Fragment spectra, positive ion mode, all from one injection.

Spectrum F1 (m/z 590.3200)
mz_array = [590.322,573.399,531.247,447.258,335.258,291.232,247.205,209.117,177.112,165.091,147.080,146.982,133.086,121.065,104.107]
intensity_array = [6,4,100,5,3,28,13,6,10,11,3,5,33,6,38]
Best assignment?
Tentatively the lipid LPC 22:6 (C30H50NO7P, [M+Na]+). Estimated probability 0.63. Retention time: 6.5 min.
Fragment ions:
- 590.322 = precursor
- 531.247 = C27H41NaO7P+ (loss of C3H9N)
- 291.232 = C19H31O2+
- 247.205 = C17H27O+
- 209.117 = C12H17O3+
- 165.091 = C10H13O2+
- 146.982 = C2H5NaO4P+
- 121.065 = C8H9O+
- 104.107 = C5H14NO+

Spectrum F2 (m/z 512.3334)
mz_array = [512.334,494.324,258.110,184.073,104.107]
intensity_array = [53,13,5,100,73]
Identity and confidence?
Tentatively the lipid LPC 16:0;O (C24H50NO8P, [M+H]+). Estimated probability 0.97. Retention time: 6.6 min.
Fragment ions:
- 512.334 = precursor
- 494.324 = C24H49NO7P+ (loss of H2O)
- 258.110 = C8H21NO6P+
- 184.073 = C5H15NO4P+
- 104.107 = C5H14NO+

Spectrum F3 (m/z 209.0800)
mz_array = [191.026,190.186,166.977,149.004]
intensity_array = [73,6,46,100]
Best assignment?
Reads as calcium adduct ion (CaC5H17N2O4+). A better scan would help confirm this. Estimated probability 0.73. Retention time: 6.6 min.

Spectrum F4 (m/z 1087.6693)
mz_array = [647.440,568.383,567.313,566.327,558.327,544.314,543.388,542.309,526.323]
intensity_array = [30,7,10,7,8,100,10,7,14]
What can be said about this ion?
Composition C56H101N2O14P2+; not identified further. A better scan would help confirm this. Some main peaks are unassigned, so the spectrum may be mixed. Retention time: 6.7 min.

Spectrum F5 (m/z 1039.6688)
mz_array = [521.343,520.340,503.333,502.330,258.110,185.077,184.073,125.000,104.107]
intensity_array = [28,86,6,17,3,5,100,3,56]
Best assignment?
Ion formula probably C52H101N2O14P2+. Class: Glycerophospholipids. Estimated probability 0.84. Retention time: 6.8 min.
Fragment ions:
- 184.073 = C5H15NO4P+
- 104.107 = C5H14NO+

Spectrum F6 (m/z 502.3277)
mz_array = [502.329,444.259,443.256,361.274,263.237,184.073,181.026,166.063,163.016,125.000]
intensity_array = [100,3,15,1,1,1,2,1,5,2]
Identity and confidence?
Ion formula probably C26H49NO6P+. Estimated probability 0.88. Retention time: 6.8 min.
Fragment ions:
- 502.329 = precursor
- 443.256 = C23H40O6P+ (loss of C3H9N)
- 361.274 = C23H37O3+
- 184.073 = C5H15NO4P+
- 181.026 = C5H10O5P+
- 166.063 = C5H13NO3P+
- 163.016 = C5H8O4P+
- 125.000 = C2H6O4P+

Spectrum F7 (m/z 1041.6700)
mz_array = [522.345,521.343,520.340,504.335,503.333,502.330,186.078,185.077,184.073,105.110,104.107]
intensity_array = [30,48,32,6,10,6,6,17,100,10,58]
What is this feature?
Ion formula probably C52H101N2O14P2+. What was isolated is the M+2 isotope of that ion. Estimated probability 0.66. Retention time: 6.8 min.

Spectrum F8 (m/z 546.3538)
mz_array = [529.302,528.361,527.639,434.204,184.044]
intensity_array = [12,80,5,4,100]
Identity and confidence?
Composition C28H53NO7P+; not identified further. A better scan would help confirm this. Retention time: 7.0 min.

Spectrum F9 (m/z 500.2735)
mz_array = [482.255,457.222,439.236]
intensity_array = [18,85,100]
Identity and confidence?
Composition C23H44NNaO7P+; not identified further. A better scan would help confirm this. Some main peaks are unassigned, so the spectrum may be mixed. Retention time: 7.0 min.

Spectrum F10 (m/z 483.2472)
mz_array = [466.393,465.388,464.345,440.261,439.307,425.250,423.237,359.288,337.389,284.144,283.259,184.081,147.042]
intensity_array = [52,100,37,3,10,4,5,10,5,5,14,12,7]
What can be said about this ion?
Ion formula probably C23H41NaO7P+. Another ion of the same compound would help confirm this. Some main peaks are unassigned, so the spectrum may be mixed. Retention time: 7.0 min.

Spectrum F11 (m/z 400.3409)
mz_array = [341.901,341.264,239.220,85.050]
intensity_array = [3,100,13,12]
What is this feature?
Ion formula probably C23H46NO4+. Some main peaks are unassigned, so the spectrum may be mixed. Retention time: 7.2 min.

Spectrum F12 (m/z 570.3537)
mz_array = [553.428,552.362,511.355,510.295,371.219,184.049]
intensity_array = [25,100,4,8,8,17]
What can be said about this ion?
Composition C30H53NO7P+; not identified further. A better scan would help confirm this. Some main peaks are unassigned, so the spectrum may be mixed. Retention time: 7.3 min.

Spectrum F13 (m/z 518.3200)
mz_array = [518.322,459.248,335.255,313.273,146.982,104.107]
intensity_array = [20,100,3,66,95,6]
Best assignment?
Tentatively the lipid LPC 16:0 (C24H50NO7P, [M+Na]+). Estimated probability 0.64. Retention time: 7.3 min.
Fragment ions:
- 518.322 = precursor
- 459.248 = C21H41NaO7P+ (loss of C3H9N)
- 313.273 = C19H37O3+
- 146.982 = C2H5NaO4P+
- 104.107 = C5H14NO+

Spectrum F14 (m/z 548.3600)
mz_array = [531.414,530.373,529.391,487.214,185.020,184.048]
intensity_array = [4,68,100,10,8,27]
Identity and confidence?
Ion formula probably C28H53NO7P+. What was isolated is the M+2 isotope of that ion. Retention time: 7.3 min.

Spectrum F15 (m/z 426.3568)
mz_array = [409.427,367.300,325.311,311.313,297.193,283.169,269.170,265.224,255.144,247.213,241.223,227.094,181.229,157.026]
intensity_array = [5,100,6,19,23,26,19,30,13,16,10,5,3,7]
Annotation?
Ion formula probably C25H48NO4+. A better scan would help confirm this. Retention time: 7.4 min.

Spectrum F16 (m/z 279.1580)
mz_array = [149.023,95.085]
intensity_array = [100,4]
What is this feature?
Tentatively Dibutyl phthalate, CCCCOC(=O)c1ccccc1C(=O)OCCCC or a related isomer (C16H22O4, [M+H]+). Class: Benzene and substituted derivatives. Estimated probability 0.52. Retention time: 7.6 min.
Structure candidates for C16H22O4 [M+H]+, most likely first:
- 0.52 Dibutyl phthalate, CCCCOC(=O)c1ccccc1C(=O)OCCCC
- 0.07 Diisobutyl phthalate, CC(C)COC(=O)c1ccccc1C(=O)OCC(C)C
- 0.05 MEHP, CCCCC(CC)COC(=O)c1ccccc1C(=O)O
- 0.36 something else
Fragment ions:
- 149.023 = C8H5O3+

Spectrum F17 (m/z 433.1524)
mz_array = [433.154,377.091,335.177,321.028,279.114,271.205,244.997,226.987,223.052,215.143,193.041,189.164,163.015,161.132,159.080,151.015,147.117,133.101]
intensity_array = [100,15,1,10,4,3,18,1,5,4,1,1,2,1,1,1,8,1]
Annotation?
Losses from the precursor: C4H8 to 377.091. By mass alone: 161.132 C12H17+, 147.117 C11H15+. Candidate ion formulas, none certain: C24H27NaO4P+, score 0.24. Retention time: 7.6 min.

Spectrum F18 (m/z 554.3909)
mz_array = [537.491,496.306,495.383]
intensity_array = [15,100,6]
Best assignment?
Ion formula probably C26H57N3O7P+. A better scan would help confirm this. Some main peaks are unassigned, so the spectrum may be mixed. Retention time: 7.6 min.

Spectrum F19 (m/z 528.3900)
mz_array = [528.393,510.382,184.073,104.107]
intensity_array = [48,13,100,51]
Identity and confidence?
Losses from the precursor: H2O to 510.382. By mass alone: 104.107 C5H14NO+. Commonly read as 104.107 (choline), though other structures fit. Retention time: 7.6 min.

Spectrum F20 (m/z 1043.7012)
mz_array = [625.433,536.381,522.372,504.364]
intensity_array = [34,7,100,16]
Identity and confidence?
Composition C52H105N2O14P2+; not identified further. A better scan would help confirm this. Some main peaks are unassigned, so the spectrum may be mixed. Retention time: 7.7 min.

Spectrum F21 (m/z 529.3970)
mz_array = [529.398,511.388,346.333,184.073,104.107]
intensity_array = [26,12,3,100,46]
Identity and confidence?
Losses from the precursor: H2O to 511.388. Candidate ion formulas, none certain: C32H53N2O4+, score 0.64; C25H58N2O7P+, score 0.33. If right, neutral C32H52N2O4, [M+H]+. Assuming C32H53N2O4+: fragments: 511.388 C32H51N2O3+, 104.107 C5H14NO+. Retention time: 7.8 min.

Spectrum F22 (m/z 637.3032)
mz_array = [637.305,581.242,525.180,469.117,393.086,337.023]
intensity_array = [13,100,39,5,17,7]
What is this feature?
Ion formula probably C33H51O8P2+. Another ion of the same compound would help confirm this. Estimated probability 0.60. Retention time: 7.8 min.
Fragment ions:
- 637.305 = precursor
- 581.242 = C29H43O8P2+ (loss of C4H8)
- 525.180 = C25H35O8P2+
- 469.117 = C21H27O8P2+
- 393.086 = C15H23O8P2+
- 337.023 = C11H15O8P2+

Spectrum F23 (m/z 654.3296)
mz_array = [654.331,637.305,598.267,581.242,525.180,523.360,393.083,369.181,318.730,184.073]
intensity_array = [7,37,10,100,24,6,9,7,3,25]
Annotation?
Ion formula probably C33H54NO8P2+. Estimated probability 0.58. Retention time: 7.8 min.
Fragment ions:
- 654.331 = precursor
- 637.305 = C33H51O8P2+ (loss of NH3)
- 598.267 = C29H46NO8P2+ (loss of C4H8)
- 581.242 = C29H43O8P2+ (loss of C4H11N)
- 525.180 = C25H35O8P2+
- 369.181 = C19H30O5P+
- 184.073 = C5H15NO4P+

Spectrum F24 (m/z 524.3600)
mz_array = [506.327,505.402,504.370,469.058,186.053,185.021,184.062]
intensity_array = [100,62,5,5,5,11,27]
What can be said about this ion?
Composition C26H53NO7P+; not identified further. What was isolated is the M+2 isotope of that ion. Retention time: 7.8 min.

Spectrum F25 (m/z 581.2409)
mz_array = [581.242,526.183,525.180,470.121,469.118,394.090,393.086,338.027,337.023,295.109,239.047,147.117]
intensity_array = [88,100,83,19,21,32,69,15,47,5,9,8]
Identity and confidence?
Losses from the precursor: C4H8 to 525.180. By mass alone: 147.117 C11H15+. Retention time: 7.9 min.

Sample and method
Instrument: LTQ Velos ETD
Preparation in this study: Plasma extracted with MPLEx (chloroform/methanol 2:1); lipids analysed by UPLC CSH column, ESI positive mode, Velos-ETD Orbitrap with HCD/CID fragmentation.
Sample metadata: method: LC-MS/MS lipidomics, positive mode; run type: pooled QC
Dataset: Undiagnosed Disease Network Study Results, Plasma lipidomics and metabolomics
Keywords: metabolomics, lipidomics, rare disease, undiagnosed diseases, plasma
